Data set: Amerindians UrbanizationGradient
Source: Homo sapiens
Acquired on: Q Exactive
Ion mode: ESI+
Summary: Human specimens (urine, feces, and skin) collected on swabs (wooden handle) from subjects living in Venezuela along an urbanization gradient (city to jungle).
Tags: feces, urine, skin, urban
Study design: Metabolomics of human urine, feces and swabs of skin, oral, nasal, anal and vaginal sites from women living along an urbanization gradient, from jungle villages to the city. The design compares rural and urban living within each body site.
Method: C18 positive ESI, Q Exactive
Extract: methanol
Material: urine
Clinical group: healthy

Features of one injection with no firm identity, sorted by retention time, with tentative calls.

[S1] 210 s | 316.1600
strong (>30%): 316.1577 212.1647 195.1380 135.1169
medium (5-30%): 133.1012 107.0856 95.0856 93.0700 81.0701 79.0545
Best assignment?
By mass alone: 107.0856 C8H11+, 95.0856 C7H11+, 93.0700 C7H9+, 81.0701 C6H9+, 79.0545 C6H7+.

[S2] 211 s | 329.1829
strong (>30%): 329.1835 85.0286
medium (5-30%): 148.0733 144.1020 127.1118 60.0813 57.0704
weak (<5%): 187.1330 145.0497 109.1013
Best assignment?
By mass alone: 144.1020 C7H14NO2+, 127.1118 C8H15O+, 109.1013 C8H13+, 85.0286 C4H5O2+, 60.0813 C3H10N+, 57.0704 C4H9+. Possible markers: 85.0286 (the acylcarnitine marker).

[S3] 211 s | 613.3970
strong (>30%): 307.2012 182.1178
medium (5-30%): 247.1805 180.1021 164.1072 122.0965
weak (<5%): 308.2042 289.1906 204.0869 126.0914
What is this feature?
The ion at 307.2012 would be the monomer if this is a proton-bound dimer. By mass alone: 164.1072 C10H14NO+, 122.0965 C8H12N+.

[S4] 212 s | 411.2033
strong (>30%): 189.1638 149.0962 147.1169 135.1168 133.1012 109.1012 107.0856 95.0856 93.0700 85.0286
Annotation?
Best ion formula, uncertain: C21H31O8+. (p = 0.81).
Peak assignments: 85.0286 = C4H5O2+; 93.0700 = C7H9+; 95.0856 = C7H11+; 107.0856 = C8H11+; 109.1012 = C8H13+; 133.1012 = C10H13+; 135.1168 = C10H15+; 147.1169 = C11H15+; 149.0962 = C10H13O+; 189.1638 = C14H21+

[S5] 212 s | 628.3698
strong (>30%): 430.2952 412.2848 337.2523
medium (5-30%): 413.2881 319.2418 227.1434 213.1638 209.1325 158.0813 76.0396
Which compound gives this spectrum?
Ion C32H54NO11+, likely [M+H]+ of C32H53NO11; structure open. (p = 0.97).
Chance of each structure for C32H53NO11 [M+H]+: CC(CCC(=O)NCC(=O)O)C1CCC2C3C(O)CC4CC(OC5OC(CO)C(O)C(O)C5O)CCC4(C)C3CC(O)C12C (in silico) (8%); CC(CCC(=O)NCC(=O)O)C1CCC2C3C(O)CC4CC(O)CCC4(C)C3CC(OC3OC(CO)C(O)C(O)C3O)C12C (in silico) (3%); something else (89%)
Peak assignments: 76.0396 = C2H6NO2+; 158.0813 = C7H12NO3+; 209.1325 = C16H17+; 213.1638 = C16H21+; 227.1434 = C16H19O+; 319.2418 = C24H31+; 337.2523 = C24H33O+; 430.2952 = C26H40NO4+

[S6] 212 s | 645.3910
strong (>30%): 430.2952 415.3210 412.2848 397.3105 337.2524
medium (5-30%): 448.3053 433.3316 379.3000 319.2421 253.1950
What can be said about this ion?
No confident match or formula.

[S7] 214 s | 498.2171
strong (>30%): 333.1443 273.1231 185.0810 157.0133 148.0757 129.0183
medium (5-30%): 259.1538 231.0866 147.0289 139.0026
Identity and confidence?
The ion is C20H36NO13+. A better scan would help confirm this. (p = 0.96).
Peak assignments: 129.0183 = C5H5O4+; 147.0289 = C5H7O5+; 157.0133 = C6H5O5+; 185.0810 = C9H13O4+; 231.0866 = C10H15O6+; 259.1538 = C13H23O5+

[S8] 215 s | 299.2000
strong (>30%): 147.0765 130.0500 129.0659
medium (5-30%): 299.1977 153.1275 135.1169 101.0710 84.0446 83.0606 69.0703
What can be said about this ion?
By mass alone: 153.1275 C10H17O+, 135.1169 C10H15+, 84.0446 C4H6NO+, 83.0606 C4H7N2+, 69.0703 C5H9+. Possible markers: 84.0446 (glutamate or glutamine fragment).

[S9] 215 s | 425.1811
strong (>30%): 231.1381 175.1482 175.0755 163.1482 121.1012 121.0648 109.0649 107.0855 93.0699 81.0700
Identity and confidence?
Best ion formula, uncertain: C21H29O9+. (p = 0.89).
Peak assignments: 81.0700 = C6H9+; 93.0699 = C7H9+; 107.0855 = C8H11+; 109.0649 = C7H9O+; 121.0648 = C8H9O+; 121.1012 = C9H13+; 163.1482 = C12H19+; 175.0755 = C11H11O2+; 175.1482 = C13H19+; 231.1381 = C15H19O2+

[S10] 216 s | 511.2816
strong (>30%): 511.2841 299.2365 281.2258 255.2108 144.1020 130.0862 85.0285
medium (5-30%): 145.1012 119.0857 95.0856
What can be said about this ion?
Tentative formulas, best first: C29H39N2O6+ (score 0.12, explains 96%). By mass alone: 145.1012 C11H13+, 144.1020 C7H14NO2+, 130.0862 C6H12NO2+, 119.0857 C9H11+, 95.0856 C7H11+, 85.0285 C4H5O2+.

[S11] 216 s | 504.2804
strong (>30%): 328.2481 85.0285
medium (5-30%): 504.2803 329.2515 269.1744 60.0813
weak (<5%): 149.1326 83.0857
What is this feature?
Best ion formula, uncertain: C24H42NO10+. A better scan would help confirm this. (p = 0.80).
Peak assignments: 60.0813 = C3H10N+; 83.0857 = C6H11+; 85.0285 = C4H5O2+; 149.1326 = C11H17+; 269.1744 = C15H25O4+; 328.2481 = C18H34NO4+; 504.2803 = precursor

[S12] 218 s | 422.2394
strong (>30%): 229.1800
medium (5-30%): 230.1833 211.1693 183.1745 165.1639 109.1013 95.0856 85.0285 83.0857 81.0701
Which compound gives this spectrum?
Tentative formulas, best first: C19H36NO9+ (score 0.53, explains 96%); C20H40NO4S2+ (score 0.21, explains 96%). If right, neutral C19H32O9, [M+NH4]+. If C19H36NO9+: fragments: 229.1800 C13H25O3+, 211.1693 C13H23O2+, 183.1745 C12H23O+, 165.1639 C12H21+, 109.1013 C8H13+, 95.0856 C7H11+, 85.0285 C4H5O2+, 83.0857 C6H11+, 81.0701 C6H9+.

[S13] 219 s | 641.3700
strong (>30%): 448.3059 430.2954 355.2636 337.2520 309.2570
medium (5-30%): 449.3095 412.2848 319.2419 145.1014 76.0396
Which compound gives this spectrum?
By mass alone: 145.1014 C11H13+, 76.0396 C2H6NO2+.

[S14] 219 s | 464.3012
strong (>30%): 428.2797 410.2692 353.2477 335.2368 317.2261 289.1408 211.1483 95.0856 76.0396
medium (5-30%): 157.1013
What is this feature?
[M+H]+ of C26H41NO6; a weak lead is 7-oxo-glycodeoxycholate, CC(CCC(=O)NCC(=O)O)C1CCC2C3C(=O)CC4CC(O)CCC4(C)C3CC(O)C12C or something close to it. (p = 0.51).
Chance of each structure for C26H41NO6 [M+H]+: 7-oxo-glycodeoxycholate, CC(CCC(=O)NCC(=O)O)C1CCC2C3C(=O)CC4CC(O)CCC4(C)C3CC(O)C12C (16%); something else (84%)
Peak assignments: 76.0396 = C2H6NO2+; 95.0856 = C7H11+; 157.1013 = C12H13+; 211.1483 = C16H19+; 317.2261 = C24H29+; 335.2368 = C24H31O+; 353.2477 = C24H33O2+; 410.2692 = C26H36NO3+ (loss of 3 H2O); 428.2797 = C26H38NO4+ (loss of 2 H2O)

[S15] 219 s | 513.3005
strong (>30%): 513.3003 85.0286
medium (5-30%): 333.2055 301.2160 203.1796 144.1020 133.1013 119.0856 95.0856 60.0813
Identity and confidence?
Tentative formulas, best first: C22H45N2O11+ (score 0.27, explains 96%). By mass alone: 144.1020 C7H14NO2+, 133.1013 C10H13+, 119.0856 C9H11+, 95.0856 C7H11+, 85.0286 C4H5O2+, 60.0813 C3H10N+. Possible markers: 85.0286 (the acylcarnitine marker).

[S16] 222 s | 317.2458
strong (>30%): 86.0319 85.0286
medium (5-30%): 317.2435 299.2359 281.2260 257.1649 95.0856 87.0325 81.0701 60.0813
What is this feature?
Best ion formula, uncertain: C21H33O2+. A better scan would help confirm this. (p = 0.51).
Chance of each structure for C21H32O2 [M+H]+: pregnenolone, CC(=O)C1CCC2C3CC=C4CC(O)CCC4(C)C3CCC12C (23%); something else (77%)
Peak assignments: 81.0701 = C6H9+; 85.0286 = C4H5O2+; 95.0856 = C7H11+; 281.2260 = C21H29+ (loss of 2 H2O); 299.2359 = C21H31O+ (loss of H2O)

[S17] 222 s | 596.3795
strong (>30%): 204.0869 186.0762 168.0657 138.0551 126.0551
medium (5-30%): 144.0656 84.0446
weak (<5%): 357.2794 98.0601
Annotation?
[M+H]+ of C32H53NO9; a weak lead is CC(=O)NC1C(OC2CC3C4CCC(C(C)CCC(=O)O)C4(C)CCC3C3(C)CCC(O)CC23)OC(CO)C(O)C1O or something close to it. (p = 0.52).
Chance of each structure for C32H53NO9 [M+H]+: CC(=O)NC1C(OC2CC3C4CCC(C(C)CCC(=O)O)C4(C)CCC3C3(C)CCC(O)CC23)OC(CO)C(O)C1O (11%); CC(=O)NC1C(OC2CCC3(C)C(C2)CC(O)C2C3CCC3(C)C(C(C)CCC(=O)O)CCC23)OC(CO)C(O)C1O (8%); CC(=O)NC1C(OC2CC3CC(O)CCC3(C)C3CCC4(C)C(C(C)CCC(=O)O)CCC4C23)OC(CO)C(O)C1O (5%); CC(=O)NC1C(OC2CCC3(C)C(CCC4C3CC(O)C3(C)C(C(C)CCC(=O)O)CCC43)C2)OC(CO)C(O)C1O (5%); CC(=O)NC1C(OC2CCC3(C)C(C2)C(O)CC2C4CCC(C(C)CCC(=O)O)C4(C)CCC23)OC(CO)C(O)C1O (4%); something else (67%)
Peak assignments: 84.0446 = C4H6NO+; 98.0601 = C5H8NO+; 126.0551 = C6H8NO2+; 138.0551 = C7H8NO2+; 144.0656 = C6H10NO3+; 168.0657 = C8H10NO3+; 186.0762 = C8H12NO4+; 204.0869 = C8H14NO5+; 357.2794 = C24H37O2+

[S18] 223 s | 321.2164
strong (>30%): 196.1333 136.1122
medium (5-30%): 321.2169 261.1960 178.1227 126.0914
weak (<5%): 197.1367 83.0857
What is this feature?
Best ion formula, uncertain: C18H29N2O3+. (p = 0.81).
Peak assignments: 83.0857 = C6H11+; 126.0914 = C7H12NO+; 136.1122 = C9H14N+; 178.1227 = C11H16NO+; 196.1333 = C11H18NO2+; 261.1960 = C16H25N2O+ (loss of C2H4O2); 321.2169 = precursor

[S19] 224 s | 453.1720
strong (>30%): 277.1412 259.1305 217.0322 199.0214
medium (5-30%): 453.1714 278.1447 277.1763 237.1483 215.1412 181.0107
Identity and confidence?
Ion C20H30NaO10+, likely [M+Na]+ of C20H30O10; structure open. A better scan would help confirm this. (p = 0.84).
Peak assignments: 181.0107 = C6H6NaO5+; 199.0214 = C6H8NaO6+; 215.1412 = C13H20NaO+; 217.0322 = C6H10NaO7+; 237.1483 = C14H21O3+; 259.1305 = C14H20NaO3+; 277.1412 = C14H22NaO4+; 277.1763 = C15H26NaO3+; 453.1714 = precursor

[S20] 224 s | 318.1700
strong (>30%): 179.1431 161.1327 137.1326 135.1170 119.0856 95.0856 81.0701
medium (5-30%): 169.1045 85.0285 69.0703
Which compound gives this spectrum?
Tentative formulas, best first: C18H24NO4+ (score 0.67, explains 88%). If C18H24NO4+: fragments: 179.1431 C12H19O+, 161.1327 C12H17+, 137.1326 C10H17+, 135.1170 C10H15+, 119.0856 C9H11+, 95.0856 C7H11+, 85.0285 C4H5O2+, 81.0701 C6H9+, 69.0703 C5H9+.

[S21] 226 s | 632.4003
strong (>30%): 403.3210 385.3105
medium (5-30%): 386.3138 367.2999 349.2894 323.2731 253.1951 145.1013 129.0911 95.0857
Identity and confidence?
Ion C32H58NO11+, likely [M+NH4]+ of C32H54O11; structure open.

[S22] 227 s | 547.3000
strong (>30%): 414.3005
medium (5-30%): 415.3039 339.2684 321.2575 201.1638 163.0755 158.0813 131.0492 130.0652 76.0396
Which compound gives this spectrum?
Tentative formulas, best first: C29H43N2O8+ (score 0.18, explains 100%). By mass alone: 158.0813 C7H12NO3+, 130.0652 C9H8N+, 76.0396 C2H6NO2+.

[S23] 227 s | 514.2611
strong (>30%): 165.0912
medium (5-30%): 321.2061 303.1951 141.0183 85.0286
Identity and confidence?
Best ion formula, uncertain: C23H41NNaO10+. Another ion of the same compound would help confirm this. (p = 0.78).
Peak assignments: 85.0286 = C4H5O2+; 141.0183 = C6H5O4+; 165.0912 = C10H13O2+; 321.2061 = C19H29O4+

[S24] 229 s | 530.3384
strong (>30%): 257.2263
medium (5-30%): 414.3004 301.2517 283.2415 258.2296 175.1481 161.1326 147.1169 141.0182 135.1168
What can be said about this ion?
By mass alone: 161.1326 C12H17+, 147.1169 C11H15+, 135.1168 C10H15+.

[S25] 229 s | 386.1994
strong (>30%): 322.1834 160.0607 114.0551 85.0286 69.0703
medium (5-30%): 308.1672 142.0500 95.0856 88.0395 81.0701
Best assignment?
Best ion formula, uncertain: C19H32NO5S+. (p = 0.81).
Peak assignments: 69.0703 = C5H9+; 81.0701 = C6H9+; 85.0286 = C4H5O2+; 88.0395 = C3H6NO2+; 95.0856 = C7H11+; 114.0551 = C5H8NO2+; 142.0500 = C6H8NO3+; 160.0607 = C6H10NO4+; 308.1672 = C17H26NO2S+ (loss of C2H6O3); 322.1834 = C18H28NO2S+ (loss of CH2O2 + H2O)

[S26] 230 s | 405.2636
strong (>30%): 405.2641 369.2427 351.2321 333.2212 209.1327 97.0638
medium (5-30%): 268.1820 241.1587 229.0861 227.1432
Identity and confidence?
[M+H]+ of C24H36O5; a weak lead is 7alpha,12alpha-dihydroxy-3-oxochol-4-en-24-oate, CC(CCC(=O)O)C1CCC2C3C(O)CC4=CC(=O)CCC4(C)C3CC(O)C12C or something close to it. (p = 0.51).
Chance of each structure for C24H36O5 [M+H]+: 7alpha,12alpha-dihydroxy-3-oxochol-4-en-24-oate, CC(CCC(=O)O)C1CCC2C3C(O)CC4=CC(=O)CCC4(C)C3CC(O)C12C (36%); 3alpha,12alpha-Dihydroxy-6-oxo-5beta-chol-7-en-24-oic Acid, CC(CCC(=O)O)C1CCC2C3=CC(=O)C4CC(O)CCC4(C)C3CC(O)C21C (12%); something else (52%)
Peak assignments: 209.1327 = C16H17+; 227.1432 = C16H19O+; 241.1587 = C17H21O+; 268.1820 = C19H24O+•; 333.2212 = C24H29O+ (loss of H8O4); 351.2321 = C24H31O2+ (loss of 3 H2O); 369.2427 = C24H33O3+ (loss of 2 H2O); 405.2641 = precursor

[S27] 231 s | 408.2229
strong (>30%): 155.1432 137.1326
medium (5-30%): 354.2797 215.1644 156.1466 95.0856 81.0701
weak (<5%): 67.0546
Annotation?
Ion C18H34NO9+, likely [M+NH4]+ of C18H30O9; structure open. (p = 0.82).
Peak assignments: 67.0546 = C5H7+; 81.0701 = C6H9+; 95.0856 = C7H11+; 137.1326 = C10H17+; 155.1432 = C10H19O+; 215.1644 = C12H23O3+

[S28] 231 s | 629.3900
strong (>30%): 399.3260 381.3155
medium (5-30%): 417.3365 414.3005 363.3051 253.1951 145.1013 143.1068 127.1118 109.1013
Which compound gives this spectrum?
Ion C33H57O11+, likely [M+H]+ of C33H56O11; structure open. Likely class: Steroids and steroid derivatives. (p = 0.93).
Peak assignments: 109.1013 = C8H13+; 127.1118 = C8H15O+; 143.1068 = C8H15O2+; 145.1013 = C11H13+; 253.1951 = C19H25+; 399.3260 = C27H43O2+; 417.3365 = C27H45O3+

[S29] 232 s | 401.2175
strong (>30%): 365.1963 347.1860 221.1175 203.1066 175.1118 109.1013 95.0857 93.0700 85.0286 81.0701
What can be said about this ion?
Ion C20H33O8+, likely [M+H]+ of C20H32O8; structure open. (p = 0.79).
Chance of each structure for C20H32O8 [M+H]+: CCCCCC(O)C=CC1OOC(C=CC(O)CCCC(=O)O)C2CC1OO2 (18%); Ryanodol, CC1CCC2(O)C3(C)CC4(O)OC2(C1O)C1(O)C3(O)C(O)C(O)(C(C)C)C41C (12%); CCCCCC(O)C=CC1OC(O)(C(=O)C=CC(O)CCCC(=O)O)CC1O (4%); something else (66%)
Peak assignments: 81.0701 = C6H9+; 85.0286 = C4H5O2+; 93.0700 = C7H9+; 95.0857 = C7H11+; 109.1013 = C8H13+; 175.1118 = C12H15O+; 203.1066 = C13H15O2+; 221.1175 = C13H17O3+; 347.1860 = C20H27O5+ (loss of 3 H2O); 365.1963 = C20H29O6+ (loss of 2 H2O)

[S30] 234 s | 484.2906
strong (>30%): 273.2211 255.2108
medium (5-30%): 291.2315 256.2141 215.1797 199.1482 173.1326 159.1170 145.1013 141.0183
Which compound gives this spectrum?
Likely Androsterone glucuronide, CC12CCC3C(CCC4CC(OC5OC(C(=O)O)C(O)C(O)C5O)CCC43C)C1CCC2=O or a close isomer (C25H38O8, [M+NH4]+). (p = 0.75).
Chance of each structure for C25H38O8 [M+NH4]+: Androsterone glucuronide, CC12CCC3C(CCC4CC(OC5OC(C(=O)O)C(O)C(O)C5O)CCC43C)C1CCC2=O (75%); 5alpha-dihydrotestosterone 17-O-(beta-glucuronate), CC12CCC(=O)CC1CCC1C2CCC2(C)C(OC3OC(C(=O)O)C(O)C(O)C3O)CCC12 (5%); something else (20%)
Peak assignments: 141.0183 = C6H5O4+; 145.1013 = C11H13+; 159.1170 = C12H15+; 173.1326 = C13H17+; 199.1482 = C15H19+; 215.1797 = C16H23+; 255.2108 = C19H27+; 273.2211 = C19H29O+; 291.2315 = C19H31O2+

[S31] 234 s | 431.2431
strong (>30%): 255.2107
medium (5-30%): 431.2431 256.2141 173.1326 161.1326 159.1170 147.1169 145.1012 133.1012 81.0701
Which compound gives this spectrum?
Likely Androsterone glucuronide, CC12CCC3C(CCC4CC(OC5OC(C(=O)O)C(O)C(O)C5O)CCC43C)C1CCC2=O or a close isomer (C25H38O8, [M+H-2H2O]+). (p = 0.82).
Chance of each structure for C25H38O8 [M+H-2H2O]+: Androsterone glucuronide, CC12CCC3C(CCC4CC(OC5OC(C(=O)O)C(O)C(O)C5O)CCC43C)C1CCC2=O (82%); 5alpha-dihydrotestosterone 17-O-(beta-glucuronate), CC12CCC(=O)CC1CCC1C2CCC2(C)C(OC3OC(C(=O)O)C(O)C(O)C3O)CCC12 (6%); something else (12%)
Peak assignments: 81.0701 = C6H9+; 133.1012 = C10H13+; 145.1012 = C11H13+; 147.1169 = C11H15+; 159.1170 = C12H15+; 161.1326 = C12H17+; 173.1326 = C13H17+; 255.2107 = C19H27+; 431.2431 = precursor

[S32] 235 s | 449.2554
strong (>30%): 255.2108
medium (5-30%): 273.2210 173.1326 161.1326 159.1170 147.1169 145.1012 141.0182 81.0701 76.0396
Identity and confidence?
[M+H-H2O]+ of C25H38O8; a weak lead is Androsterone glucuronide, CC12CCC3C(CCC4CC(OC5OC(C(=O)O)C(O)C(O)C5O)CCC43C)C1CCC2=O or something close to it. (p = 0.58).
Chance of each structure for C25H38O8 [M+H-H2O]+: Androsterone glucuronide, CC12CCC3C(CCC4CC(OC5OC(C(=O)O)C(O)C(O)C5O)CCC43C)C1CCC2=O (58%); CC12CCC3C(CCC4CC(OC(=O)C(O)C(O)C(O)C(O)C=O)CCC43C)C1CCC2=O (5%); 5alpha-dihydrotestosterone 17-O-(beta-glucuronate), CC12CCC(=O)CC1CCC1C2CCC2(C)C(OC3OC(C(=O)O)C(O)C(O)C3O)CCC12 (5%); something else (32%)
Peak assignments: 81.0701 = C6H9+; 141.0182 = C6H5O4+; 145.1012 = C11H13+; 147.1169 = C11H15+; 159.1170 = C12H15+; 161.1326 = C12H17+; 173.1326 = C13H17+; 255.2108 = C19H27+; 273.2210 = C19H29O+

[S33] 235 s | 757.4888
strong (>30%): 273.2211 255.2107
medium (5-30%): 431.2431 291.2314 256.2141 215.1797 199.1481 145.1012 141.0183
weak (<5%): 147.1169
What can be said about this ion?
Tentative formulas, best first: C44H69O10+ (score 0.66, explains 92%). If right, neutral C44H68O10, [M+H]+. If C44H69O10+: fragments: 431.2431 C25H35O6+, 291.2314 C19H31O2+, 273.2211 C19H29O+, 255.2107 C19H27+, 215.1797 C16H23+, 199.1481 C15H19+, 147.1169 C11H15+, 145.1012 C11H13+, 141.0183 C6H5O4+.

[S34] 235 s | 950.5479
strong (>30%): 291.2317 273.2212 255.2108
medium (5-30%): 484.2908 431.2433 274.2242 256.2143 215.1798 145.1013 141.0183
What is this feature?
[2M+NH4]+ of C25H38O8; a weak lead is Androsterone glucuronide, CC12CCC3C(CCC4CC(OC5OC(C(=O)O)C(O)C(O)C5O)CCC43C)C1CCC2=O or something close to it. Likely class: Steroids and steroid derivatives. Another ion of the same compound would help confirm this. (p = 0.69).
Peak assignments: 141.0183 = C6H5O4+; 145.1013 = C11H13+; 215.1798 = C16H23+; 255.2108 = C19H27+; 273.2212 = C19H29O+; 291.2317 = C19H31O2+; 431.2433 = C25H35O6+; 484.2908 = C25H42NO8+
